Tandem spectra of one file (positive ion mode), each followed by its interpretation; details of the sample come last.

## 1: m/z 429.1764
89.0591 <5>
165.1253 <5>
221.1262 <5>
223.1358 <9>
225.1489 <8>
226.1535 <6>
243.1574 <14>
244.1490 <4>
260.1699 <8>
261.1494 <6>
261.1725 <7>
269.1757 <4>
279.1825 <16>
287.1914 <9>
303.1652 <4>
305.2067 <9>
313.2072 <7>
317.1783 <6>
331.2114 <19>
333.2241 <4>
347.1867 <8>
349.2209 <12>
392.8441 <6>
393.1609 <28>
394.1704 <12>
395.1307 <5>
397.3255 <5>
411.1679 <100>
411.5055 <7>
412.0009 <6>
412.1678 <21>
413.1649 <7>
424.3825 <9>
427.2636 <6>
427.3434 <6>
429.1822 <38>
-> Precursor loses H2O to 411.1679, SO3 to 349.2209. Small ions: 89.0591 C4H9O2+. It comes off at 362 s.

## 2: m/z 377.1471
136.9187 <8>
149.0562 <8> "C4H9N2O4+"
151.0692 <5>
154.9308 <11>
172.9518 <9>
183.0722 <5>
190.9498 <11>
197.1324 <5> "C15H17+"
208.9625 <10>
247.0790 <5>
263.8891 <6>
279.1802 <4>
305.1161 <12> "C20H17O3+ loss of C2H4N2O"
313.8085 <8>
314.9376 <5>
323.1266 <14> "C20H19O4+ loss of C2H2N2"
341.1274 <100> "C22H17N2O2+ loss of 2 H2O"
341.2018 <4>
341.4164 <5>
342.1296 <9>
343.1200 <12>
359.1397 <98> "C22H19N2O3+ loss of H2O"
359.1864 <4>
360.1364 <11>
360.8561 <6>
375.1054 <5>
375.2180 <4>
377.1502 <57> "C22H21N2O4+ precursor"
-> Tentative composition C22H21N2O4+. A better scan would help confirm this. Confidence 0.72. It comes off at 324 s.
Chance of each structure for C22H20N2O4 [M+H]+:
- 2,5-bis(4-methylanilino)terephthalic acid, Cc1ccc(Nc2cc(C(=O)O)c(Nc3ccc(C)cc3)cc2C(=O)O)cc1: 0.24
- 2,5-bis(2-methylanilino)terephthalic acid, Cc1ccccc1Nc1cc(C(=O)O)c(Nc2ccccc2C)cc1C(=O)O: 0.06
- something else: 0.70

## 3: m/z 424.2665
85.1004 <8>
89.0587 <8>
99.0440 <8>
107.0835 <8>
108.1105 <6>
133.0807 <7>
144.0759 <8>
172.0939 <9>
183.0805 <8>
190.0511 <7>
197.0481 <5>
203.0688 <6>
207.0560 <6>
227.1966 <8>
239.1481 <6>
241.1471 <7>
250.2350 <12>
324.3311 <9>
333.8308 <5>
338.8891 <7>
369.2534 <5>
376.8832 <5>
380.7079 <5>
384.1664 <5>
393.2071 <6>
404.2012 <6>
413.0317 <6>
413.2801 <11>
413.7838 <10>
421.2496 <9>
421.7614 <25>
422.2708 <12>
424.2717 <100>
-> Small ions: 89.0587 C4H9O2+, 85.1004 C6H13+. It comes off at 393 s.

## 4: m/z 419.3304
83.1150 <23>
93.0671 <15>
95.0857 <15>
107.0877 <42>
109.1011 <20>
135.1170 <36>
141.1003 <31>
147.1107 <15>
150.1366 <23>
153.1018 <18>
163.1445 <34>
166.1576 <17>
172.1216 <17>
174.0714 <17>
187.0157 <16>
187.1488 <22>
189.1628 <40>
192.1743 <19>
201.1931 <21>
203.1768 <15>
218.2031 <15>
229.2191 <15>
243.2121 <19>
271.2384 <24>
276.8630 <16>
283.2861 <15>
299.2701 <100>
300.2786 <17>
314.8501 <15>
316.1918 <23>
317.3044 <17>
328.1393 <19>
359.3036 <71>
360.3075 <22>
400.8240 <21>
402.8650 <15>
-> [M+Na]+ of C28H44O; best candidate, uncertain: Vitamin D2, C=C1CCC(O)CC1=CC=C1CCCC2(C)C1CCC2C(C)C=CC(C)C(C)C. Much of the strong signal is not assigned to this ion. It comes off at 385 s.

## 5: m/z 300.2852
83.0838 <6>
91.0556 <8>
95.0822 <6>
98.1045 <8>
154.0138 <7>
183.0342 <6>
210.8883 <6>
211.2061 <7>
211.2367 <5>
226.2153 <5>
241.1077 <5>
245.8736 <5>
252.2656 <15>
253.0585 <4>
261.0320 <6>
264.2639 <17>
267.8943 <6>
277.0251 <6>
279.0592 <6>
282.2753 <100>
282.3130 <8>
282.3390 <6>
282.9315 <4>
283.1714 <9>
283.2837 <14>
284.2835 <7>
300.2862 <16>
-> Precursor loses H2O to 282.2753, 2 H2O to 264.2639. Small ions: 83.0838 C6H11+. It comes off at 328 s.

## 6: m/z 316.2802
88.0773 <36> "C4H10NO+"
106.0859 <100> "C4H12NO2+"
230.9263 <17>
232.8876 <14>
238.9973 <17>
255.2339 <57> "C16H31O2+ loss of C2H7NO"
266.9107 <14>
298.2733 <7> "C18H36NO2+ loss of H2O"
-> C18H38NO3+; most likely C18H37NO3 as [M+H]+. No structure assigned. Confidence 0.71. It comes off at 356 s.
Chance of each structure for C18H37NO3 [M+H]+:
- N,N-bis(2-hydroxyethyl)tetradecanamide, CCCCCCCCCCCCCC(=O)N(CCO)CCO: 0.30
- something else: 0.70

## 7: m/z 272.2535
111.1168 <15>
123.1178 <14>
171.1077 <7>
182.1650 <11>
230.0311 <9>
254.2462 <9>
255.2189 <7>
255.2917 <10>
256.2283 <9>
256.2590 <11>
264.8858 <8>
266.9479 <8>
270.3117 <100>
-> No annotation. It comes off at 364 s.

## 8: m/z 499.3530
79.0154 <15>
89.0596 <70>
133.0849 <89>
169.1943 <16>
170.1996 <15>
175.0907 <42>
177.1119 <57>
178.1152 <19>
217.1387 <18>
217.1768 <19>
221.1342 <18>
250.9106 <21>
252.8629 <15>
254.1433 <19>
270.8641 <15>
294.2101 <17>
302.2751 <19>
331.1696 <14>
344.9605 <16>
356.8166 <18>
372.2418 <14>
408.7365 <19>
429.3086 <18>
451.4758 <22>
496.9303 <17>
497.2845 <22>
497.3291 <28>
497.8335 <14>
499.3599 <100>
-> Small ions: 169.1943 C12H25+, 89.0596 C4H9O2+. It comes off at 389 s.

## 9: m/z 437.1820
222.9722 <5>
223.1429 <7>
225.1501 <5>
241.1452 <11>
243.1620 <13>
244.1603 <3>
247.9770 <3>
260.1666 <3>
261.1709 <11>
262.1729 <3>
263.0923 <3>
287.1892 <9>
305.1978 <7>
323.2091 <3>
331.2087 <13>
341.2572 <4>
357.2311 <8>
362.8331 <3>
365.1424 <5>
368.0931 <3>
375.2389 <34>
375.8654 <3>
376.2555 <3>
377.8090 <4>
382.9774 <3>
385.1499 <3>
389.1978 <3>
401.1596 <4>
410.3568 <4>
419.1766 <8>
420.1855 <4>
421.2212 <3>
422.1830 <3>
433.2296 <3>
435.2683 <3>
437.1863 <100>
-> Precursor loses 2 H2O to 401.1596. It comes off at 367 s.

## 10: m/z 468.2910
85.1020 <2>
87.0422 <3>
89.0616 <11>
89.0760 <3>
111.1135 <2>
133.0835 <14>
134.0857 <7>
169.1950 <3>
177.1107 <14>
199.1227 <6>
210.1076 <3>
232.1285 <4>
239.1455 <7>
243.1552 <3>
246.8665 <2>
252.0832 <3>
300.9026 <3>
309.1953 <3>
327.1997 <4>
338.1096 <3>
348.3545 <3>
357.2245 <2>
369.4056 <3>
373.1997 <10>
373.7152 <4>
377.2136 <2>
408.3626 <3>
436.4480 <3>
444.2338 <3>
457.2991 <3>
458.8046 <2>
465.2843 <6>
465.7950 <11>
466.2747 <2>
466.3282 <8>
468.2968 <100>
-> Small ions: 169.1950 C12H25+, 89.0616 C4H9O2+, 85.1020 C6H13+. It comes off at 391 s.

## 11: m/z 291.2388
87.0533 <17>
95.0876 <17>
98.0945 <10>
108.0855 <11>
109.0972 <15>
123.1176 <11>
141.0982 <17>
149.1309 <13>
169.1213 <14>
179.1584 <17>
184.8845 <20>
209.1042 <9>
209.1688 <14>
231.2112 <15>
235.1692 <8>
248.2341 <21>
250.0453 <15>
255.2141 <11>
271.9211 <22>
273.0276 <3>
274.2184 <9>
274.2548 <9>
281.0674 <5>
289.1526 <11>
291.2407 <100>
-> Precursor loses HNCO to 248.2341. Small ions: 123.1176 C9H15+. It comes off at 342 s.

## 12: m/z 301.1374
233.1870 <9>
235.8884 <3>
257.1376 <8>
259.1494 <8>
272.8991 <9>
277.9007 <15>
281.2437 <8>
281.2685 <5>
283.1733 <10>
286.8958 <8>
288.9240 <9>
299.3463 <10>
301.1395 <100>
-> Tentative composition C16H22NaO4+. This ion alone may not settle the call. It comes off at 376 s.

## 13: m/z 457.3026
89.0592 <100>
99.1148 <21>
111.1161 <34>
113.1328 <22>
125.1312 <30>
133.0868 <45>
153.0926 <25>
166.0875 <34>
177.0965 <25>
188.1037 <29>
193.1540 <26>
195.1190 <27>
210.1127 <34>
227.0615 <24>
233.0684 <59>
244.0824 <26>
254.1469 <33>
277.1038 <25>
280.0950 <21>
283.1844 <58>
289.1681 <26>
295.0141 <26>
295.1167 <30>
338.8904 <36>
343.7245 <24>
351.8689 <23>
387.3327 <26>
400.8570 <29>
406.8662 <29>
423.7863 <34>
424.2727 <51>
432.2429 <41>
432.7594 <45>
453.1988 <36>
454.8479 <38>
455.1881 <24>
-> Small ions: 125.1312 C9H17+, 113.1328 C8H17+, 111.1161 C8H15+, 89.0592 C4H9O2+. It comes off at 392 s.

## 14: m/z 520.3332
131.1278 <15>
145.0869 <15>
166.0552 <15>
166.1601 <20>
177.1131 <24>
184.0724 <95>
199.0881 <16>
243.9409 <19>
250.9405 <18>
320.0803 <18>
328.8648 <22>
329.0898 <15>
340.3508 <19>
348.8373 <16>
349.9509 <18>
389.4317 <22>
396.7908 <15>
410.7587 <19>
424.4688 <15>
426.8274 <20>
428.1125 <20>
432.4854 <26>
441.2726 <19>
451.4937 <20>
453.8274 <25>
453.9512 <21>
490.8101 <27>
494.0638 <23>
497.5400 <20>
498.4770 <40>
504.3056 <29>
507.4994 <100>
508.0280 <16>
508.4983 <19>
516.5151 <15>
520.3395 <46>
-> Small ions: 166.1601 C11H20N+, 131.1278 C5H15N4+. It comes off at 343 s.

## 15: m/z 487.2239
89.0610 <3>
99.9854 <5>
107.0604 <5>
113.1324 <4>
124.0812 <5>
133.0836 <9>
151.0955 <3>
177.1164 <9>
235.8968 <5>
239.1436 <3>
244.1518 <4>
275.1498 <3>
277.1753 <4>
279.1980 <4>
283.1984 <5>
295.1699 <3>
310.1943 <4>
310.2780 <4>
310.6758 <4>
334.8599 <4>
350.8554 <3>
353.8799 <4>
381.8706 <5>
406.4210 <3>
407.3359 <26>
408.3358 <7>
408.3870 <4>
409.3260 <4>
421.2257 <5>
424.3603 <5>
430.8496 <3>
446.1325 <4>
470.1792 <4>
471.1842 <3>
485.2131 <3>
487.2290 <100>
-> Small ions: 113.1324 C8H17+, 89.0610 C4H9O2+. It comes off at 375 s.

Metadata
Species: Homo sapiens
Acquired on: maXis
Sample: clinical group: healthy; material: facial skin swab; method: C18 reverse phase, ESI positive, maXis; extract: ethanol-water 1:1
Title: Shiseido skin samples
Repository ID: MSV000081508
